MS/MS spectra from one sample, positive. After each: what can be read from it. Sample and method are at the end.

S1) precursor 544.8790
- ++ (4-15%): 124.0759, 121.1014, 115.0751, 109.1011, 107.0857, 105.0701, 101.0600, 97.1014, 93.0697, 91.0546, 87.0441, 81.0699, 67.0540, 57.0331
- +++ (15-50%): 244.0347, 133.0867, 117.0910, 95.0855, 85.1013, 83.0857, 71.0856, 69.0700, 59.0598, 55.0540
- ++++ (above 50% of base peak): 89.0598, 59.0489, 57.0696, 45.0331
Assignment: Small ions: 124.0759 C7H10NO+, 121.1014 C9H13+, 117.0910 C6H13O2+, 115.0751 C6H11O2+, 109.1011 C8H13+, 107.0857 C8H11+, 105.0701 C8H9+, 101.0600 C5H9O2+, 97.1014 C7H13+, 95.0855 C7H11+, 93.0697 C7H9+, 91.0546 C7H7+, 89.0598 C4H9O2+, 87.0441 C4H7O2+, 85.1013 C6H13+, 83.0857 C6H11+, 81.0699 C6H9+, 71.0856 C5H11+, 69.0700 C5H9+, 67.0540 C5H7+, 59.0489 C3H7O+, 57.0696 C4H9+, 57.0331 C3H5O+, 55.0540 C4H7+, 45.0331 C2H5O+. Possible markers: 89.0598 (polyethylene glycol unit). Formula: undetermined. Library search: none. Retention time: 14.0 min.

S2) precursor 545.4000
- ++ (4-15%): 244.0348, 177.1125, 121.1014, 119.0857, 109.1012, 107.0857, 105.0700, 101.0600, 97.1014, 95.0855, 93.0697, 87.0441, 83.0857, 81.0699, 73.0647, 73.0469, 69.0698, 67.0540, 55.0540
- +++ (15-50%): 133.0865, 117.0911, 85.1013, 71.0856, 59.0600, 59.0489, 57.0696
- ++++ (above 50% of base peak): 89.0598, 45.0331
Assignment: Small ions: 121.1014 C9H13+, 119.0857 C9H11+, 117.0911 C6H13O2+, 109.1012 C8H13+, 107.0857 C8H11+, 105.0700 C8H9+, 101.0600 C5H9O2+, 97.1014 C7H13+, 95.0855 C7H11+, 93.0697 C7H9+, 89.0598 C4H9O2+, 87.0441 C4H7O2+, 85.1013 C6H13+, 83.0857 C6H11+, 81.0699 C6H9+, 73.0647 C4H9O+, 71.0856 C5H11+, 69.0698 C5H9+, 67.0540 C5H7+, 59.0600 C2H7N2+, 59.0489 C3H7O+, 57.0696 C4H9+, 55.0540 C4H7+, 45.0331 C2H5O+. Possible markers: 89.0598 (polyethylene glycol unit). Formula: undetermined. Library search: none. Retention time: 14.0 min.

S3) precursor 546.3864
- ++ (4-15%): 487.3605, 59.0489 [C3H7O+]
- +++ (15-50%): 535.4717, 509.4041, 465.3782, 443.3343, 399.3083, 342.2065, 327.2018 [C14H31O8+], 326.2690, 283.1751 [C12H27O7+], 240.1502 [C17H20O+•], 239.1493 [C10H23O6+], 195.1230 [C8H19O5+], 177.1123 [C8H17O4+], 124.0758, 117.0910 [C6H13O2+], 116.1072, 109.1012 [C8H13+], 101.0600 [C5H9O2+], 95.0855 [C7H11+], 85.1012 [C6H13+], 71.0857 [C5H11+], 57.0696 [C4H9+], 45.0331 [C2H5O+]
- ++++ (above 50% of base peak): 133.0864, 89.0598 [C4H9O2+], 59.0603
Assignment: Ion formula probably C25H56NO11+. Retention time: 13.9 min.

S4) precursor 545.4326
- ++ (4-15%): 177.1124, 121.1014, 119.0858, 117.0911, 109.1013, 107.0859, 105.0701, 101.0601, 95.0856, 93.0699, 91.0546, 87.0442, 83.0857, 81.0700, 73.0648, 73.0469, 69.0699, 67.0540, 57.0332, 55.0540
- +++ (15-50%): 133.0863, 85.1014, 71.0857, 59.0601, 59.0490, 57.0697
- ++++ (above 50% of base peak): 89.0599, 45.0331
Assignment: Small ions: 121.1014 C9H13+, 119.0858 C9H11+, 117.0911 C6H13O2+, 109.1013 C8H13+, 107.0859 C8H11+, 105.0701 C8H9+, 101.0601 C5H9O2+, 95.0856 C7H11+, 93.0699 C7H9+, 89.0599 C4H9O2+, 87.0442 C4H7O2+, 85.1014 C6H13+, 83.0857 C6H11+, 81.0700 C6H9+, 73.0648 C4H9O+, 71.0857 C5H11+, 69.0699 C5H9+, 67.0540 C5H7+, 59.0601 C2H7N2+, 59.0490 C3H7O+, 57.0697 C4H9+, 57.0332 C3H5O+, 55.0540 C4H7+, 45.0331 C2H5O+. Possible markers: 89.0599 (polyethylene glycol unit). Formula: undetermined. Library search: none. Retention time: 14.1 min.

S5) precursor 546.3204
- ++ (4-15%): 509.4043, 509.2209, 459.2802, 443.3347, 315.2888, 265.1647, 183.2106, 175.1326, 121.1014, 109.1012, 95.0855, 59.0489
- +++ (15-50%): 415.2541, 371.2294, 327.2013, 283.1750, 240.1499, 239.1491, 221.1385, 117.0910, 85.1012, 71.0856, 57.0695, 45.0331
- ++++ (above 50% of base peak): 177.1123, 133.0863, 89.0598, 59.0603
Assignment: Small ions: 121.1014 C9H13+, 117.0910 C6H13O2+, 109.1012 C8H13+, 95.0855 C7H11+, 89.0598 C4H9O2+, 85.1012 C6H13+, 71.0856 C5H11+, 59.0603 C2H7N2+, 59.0489 C3H7O+, 57.0695 C4H9+, 45.0331 C2H5O+. Possible markers: 89.0598 (polyethylene glycol unit). Formula: undetermined. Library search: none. Retention time: 14.2 min.

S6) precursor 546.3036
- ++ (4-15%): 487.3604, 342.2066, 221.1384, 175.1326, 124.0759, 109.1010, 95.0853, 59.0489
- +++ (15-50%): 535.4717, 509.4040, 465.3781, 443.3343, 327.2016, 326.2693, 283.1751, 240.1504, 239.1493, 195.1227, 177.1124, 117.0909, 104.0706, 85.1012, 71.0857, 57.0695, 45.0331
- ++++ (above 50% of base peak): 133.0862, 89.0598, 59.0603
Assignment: Small ions: 124.0759 C7H10NO+, 117.0909 C6H13O2+, 109.1010 C8H13+, 104.0706 C4H10NO2+, 95.0853 C7H11+, 89.0598 C4H9O2+, 85.1012 C6H13+, 71.0857 C5H11+, 59.0603 C2H7N2+, 59.0489 C3H7O+, 57.0695 C4H9+, 45.0331 C2H5O+. Possible markers: 89.0598 (polyethylene glycol unit). Formula: undetermined. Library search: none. Retention time: 14.0 min.

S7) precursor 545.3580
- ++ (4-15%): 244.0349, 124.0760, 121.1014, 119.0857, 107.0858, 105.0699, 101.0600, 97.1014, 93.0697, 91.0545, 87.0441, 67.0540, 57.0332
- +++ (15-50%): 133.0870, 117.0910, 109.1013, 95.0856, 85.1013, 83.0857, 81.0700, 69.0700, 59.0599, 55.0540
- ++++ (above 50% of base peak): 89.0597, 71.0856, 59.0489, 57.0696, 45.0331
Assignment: Small ions: 124.0760 C7H10NO+, 121.1014 C9H13+, 119.0857 C9H11+, 117.0910 C6H13O2+, 109.1013 C8H13+, 107.0858 C8H11+, 105.0699 C8H9+, 101.0600 C5H9O2+, 97.1014 C7H13+, 95.0856 C7H11+, 93.0697 C7H9+, 91.0545 C7H7+, 89.0597 C4H9O2+, 87.0441 C4H7O2+, 85.1013 C6H13+, 83.0857 C6H11+, 81.0700 C6H9+, 71.0856 C5H11+, 69.0700 C5H9+, 67.0540 C5H7+, 59.0599 C2H7N2+, 59.0489 C3H7O+, 57.0696 C4H9+, 57.0332 C3H5O+, 55.0540 C4H7+, 45.0331 C2H5O+. Possible markers: 89.0597 (polyethylene glycol unit). Formula: undetermined. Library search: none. Retention time: 14.0 min.

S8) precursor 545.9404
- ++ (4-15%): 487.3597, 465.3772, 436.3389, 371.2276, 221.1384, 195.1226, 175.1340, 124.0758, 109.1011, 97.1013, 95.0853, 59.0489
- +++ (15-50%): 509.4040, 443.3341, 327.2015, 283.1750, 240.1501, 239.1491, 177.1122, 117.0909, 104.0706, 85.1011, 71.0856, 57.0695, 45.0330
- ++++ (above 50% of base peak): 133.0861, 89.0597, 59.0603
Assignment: Small ions: 124.0758 C7H10NO+, 117.0909 C6H13O2+, 109.1011 C8H13+, 104.0706 C4H10NO2+, 97.1013 C7H13+, 95.0853 C7H11+, 89.0597 C4H9O2+, 85.1011 C6H13+, 71.0856 C5H11+, 59.0603 C2H7N2+, 59.0489 C3H7O+, 57.0695 C4H9+. Possible markers: 89.0597 (polyethylene glycol unit). Formula: undetermined. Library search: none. Retention time: 14.0 min.

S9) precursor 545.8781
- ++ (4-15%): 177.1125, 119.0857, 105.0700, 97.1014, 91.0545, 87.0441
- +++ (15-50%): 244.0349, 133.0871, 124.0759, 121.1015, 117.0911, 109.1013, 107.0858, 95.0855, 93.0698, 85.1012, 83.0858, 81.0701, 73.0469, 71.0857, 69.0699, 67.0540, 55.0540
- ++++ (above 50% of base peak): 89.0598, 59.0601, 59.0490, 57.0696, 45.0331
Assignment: Small ions: 124.0759 C7H10NO+, 121.1015 C9H13+, 119.0857 C9H11+, 117.0911 C6H13O2+, 109.1013 C8H13+, 107.0858 C8H11+, 105.0700 C8H9+, 97.1014 C7H13+, 95.0855 C7H11+, 93.0698 C7H9+, 91.0545 C7H7+, 89.0598 C4H9O2+, 87.0441 C4H7O2+, 85.1012 C6H13+, 83.0858 C6H11+, 81.0701 C6H9+, 71.0857 C5H11+, 69.0699 C5H9+, 67.0540 C5H7+, 59.0601 C2H7N2+, 59.0490 C3H7O+, 57.0696 C4H9+, 55.0540 C4H7+, 45.0331 C2H5O+. Possible markers: 89.0598 (polyethylene glycol unit). Formula: undetermined. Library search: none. Retention time: 13.8 min.

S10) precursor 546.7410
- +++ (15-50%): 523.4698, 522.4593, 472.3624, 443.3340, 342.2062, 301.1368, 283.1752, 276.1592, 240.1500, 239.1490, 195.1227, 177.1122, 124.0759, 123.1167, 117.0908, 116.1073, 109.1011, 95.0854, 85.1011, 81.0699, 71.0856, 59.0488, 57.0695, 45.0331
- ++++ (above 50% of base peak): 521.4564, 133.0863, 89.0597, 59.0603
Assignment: Small ions: 124.0759 C7H10NO+, 123.1167 C9H15+, 117.0908 C6H13O2+, 116.1073 C6H14NO+, 109.1011 C8H13+, 95.0854 C7H11+, 89.0597 C4H9O2+, 85.1011 C6H13+, 81.0699 C6H9+, 71.0856 C5H11+, 59.0603 C2H7N2+, 59.0488 C3H7O+, 57.0695 C4H9+, 45.0331 C2H5O+. Possible markers: 89.0597 (polyethylene glycol unit). Formula: undetermined. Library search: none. Retention time: 13.9 min.

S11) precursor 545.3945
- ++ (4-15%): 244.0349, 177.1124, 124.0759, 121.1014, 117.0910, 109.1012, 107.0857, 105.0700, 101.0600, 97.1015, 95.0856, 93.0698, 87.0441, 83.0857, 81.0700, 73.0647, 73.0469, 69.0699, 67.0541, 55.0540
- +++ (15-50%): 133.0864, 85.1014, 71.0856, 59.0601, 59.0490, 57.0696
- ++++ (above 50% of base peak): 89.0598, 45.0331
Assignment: Small ions: 124.0759 C7H10NO+, 121.1014 C9H13+, 117.0910 C6H13O2+, 109.1012 C8H13+, 107.0857 C8H11+, 105.0700 C8H9+, 101.0600 C5H9O2+, 97.1015 C7H13+, 95.0856 C7H11+, 93.0698 C7H9+, 89.0598 C4H9O2+, 87.0441 C4H7O2+, 85.1014 C6H13+, 83.0857 C6H11+, 81.0700 C6H9+, 73.0647 C4H9O+, 71.0856 C5H11+, 69.0699 C5H9+, 67.0541 C5H7+, 59.0601 C2H7N2+, 59.0490 C3H7O+, 57.0696 C4H9+, 55.0540 C4H7+, 45.0331 C2H5O+. Possible markers: 89.0598 (polyethylene glycol unit). Formula: undetermined. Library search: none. Retention time: 14.1 min.

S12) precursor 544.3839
- ++ (4-15%): 124.0760, 121.1014 [C9H13+], 119.0857 [C9H11+], 107.0857 [C8H11+], 105.0700 [C8H9+], 97.1015 [C7H13+], 93.0698 [C7H9+], 91.0545 [C7H7+], 87.0441 [C4H7O2+], 67.0540 [C5H7+], 57.0332 [C3H5O+]
- +++ (15-50%): 244.0348, 133.0873, 117.0911 [C6H13O2+], 109.1012 [C8H13+], 101.0600 [C5H9O2+], 95.0855 [C7H11+], 85.1013 [C6H13+], 83.0857 [C6H11+], 81.0699 [C6H9+], 69.0699 [C5H9+], 59.0490 [C3H7O+], 55.0540 [C4H7+]
- ++++ (above 50% of base peak): 89.0597, 71.0856 [C5H11+], 59.0601, 57.0696 [C4H9+], 45.0331 [C2H5O+]
Assignment: Ion formula probably C29H54NO8+. This spectrum alone may not be enough to confirm it. Retention time: 13.9 min.
Ranked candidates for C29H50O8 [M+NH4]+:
  CCCCCCCCCc1ccc(OCCOCCOCCOCCOCCOCCOC(C)=O)cc1: 0.28
  CCCCCCCCCc1ccc(OCCOCCOCCOCCOCCOCCCC(=O)O)cc1: 0.03
  something else: 0.69

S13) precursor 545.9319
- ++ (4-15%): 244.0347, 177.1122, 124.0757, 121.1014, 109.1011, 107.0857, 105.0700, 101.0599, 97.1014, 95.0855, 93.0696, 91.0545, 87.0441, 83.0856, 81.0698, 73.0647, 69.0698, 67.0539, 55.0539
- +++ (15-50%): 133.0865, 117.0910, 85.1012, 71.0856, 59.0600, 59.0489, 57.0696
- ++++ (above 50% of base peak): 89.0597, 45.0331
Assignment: Small ions: 124.0757 C7H10NO+, 121.1014 C9H13+, 117.0910 C6H13O2+, 109.1011 C8H13+, 107.0857 C8H11+, 105.0700 C8H9+, 101.0599 C5H9O2+, 97.1014 C7H13+, 95.0855 C7H11+, 93.0696 C7H9+, 91.0545 C7H7+, 89.0597 C4H9O2+, 87.0441 C4H7O2+, 85.1012 C6H13+, 83.0856 C6H11+, 81.0698 C6H9+, 73.0647 C4H9O+, 71.0856 C5H11+, 69.0698 C5H9+, 67.0539 C5H7+, 59.0600 C2H7N2+, 59.0489 C3H7O+, 57.0696 C4H9+, 55.0539 C4H7+, 45.0331 C2H5O+. Possible markers: 89.0597 (polyethylene glycol unit). Formula: undetermined. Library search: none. Retention time: 14.0 min.

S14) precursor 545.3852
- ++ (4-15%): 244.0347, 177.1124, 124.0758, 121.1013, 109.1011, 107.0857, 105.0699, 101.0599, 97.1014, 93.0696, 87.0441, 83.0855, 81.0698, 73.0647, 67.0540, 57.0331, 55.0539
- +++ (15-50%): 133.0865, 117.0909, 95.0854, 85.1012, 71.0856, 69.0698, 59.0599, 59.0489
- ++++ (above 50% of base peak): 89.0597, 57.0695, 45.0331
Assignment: Small ions: 124.0758 C7H10NO+, 121.1013 C9H13+, 117.0909 C6H13O2+, 109.1011 C8H13+, 107.0857 C8H11+, 105.0699 C8H9+, 101.0599 C5H9O2+, 97.1014 C7H13+, 95.0854 C7H11+, 93.0696 C7H9+, 89.0597 C4H9O2+, 87.0441 C4H7O2+, 85.1012 C6H13+, 83.0855 C6H11+, 81.0698 C6H9+, 73.0647 C4H9O+, 71.0856 C5H11+, 69.0698 C5H9+, 67.0540 C5H7+, 59.0489 C3H7O+, 57.0695 C4H9+, 57.0331 C3H5O+, 55.0539 C4H7+, 45.0331 C2H5O+. Possible markers: 89.0597 (polyethylene glycol unit). Formula: undetermined. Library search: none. Retention time: 14.0 min.

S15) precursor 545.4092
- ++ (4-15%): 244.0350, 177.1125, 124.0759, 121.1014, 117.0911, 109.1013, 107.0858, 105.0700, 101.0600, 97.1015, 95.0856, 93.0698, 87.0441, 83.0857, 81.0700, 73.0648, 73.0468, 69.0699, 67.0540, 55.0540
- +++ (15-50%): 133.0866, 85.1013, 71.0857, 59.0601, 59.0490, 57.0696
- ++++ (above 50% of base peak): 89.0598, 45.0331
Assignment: Small ions: 124.0759 C7H10NO+, 121.1014 C9H13+, 117.0911 C6H13O2+, 109.1013 C8H13+, 107.0858 C8H11+, 105.0700 C8H9+, 101.0600 C5H9O2+, 97.1015 C7H13+, 95.0856 C7H11+, 93.0698 C7H9+, 89.0598 C4H9O2+, 87.0441 C4H7O2+, 85.1013 C6H13+, 83.0857 C6H11+, 81.0700 C6H9+, 73.0648 C4H9O+, 71.0857 C5H11+, 69.0699 C5H9+, 67.0540 C5H7+, 59.0601 C2H7N2+, 59.0490 C3H7O+, 57.0696 C4H9+, 55.0540 C4H7+, 45.0331 C2H5O+. Possible markers: 89.0598 (polyethylene glycol unit). Formula: undetermined. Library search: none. Retention time: 14.1 min.

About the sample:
Source given for the study: Water
Method: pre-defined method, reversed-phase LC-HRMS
Material: river water passive sampler extract
Tags: Network
Accession: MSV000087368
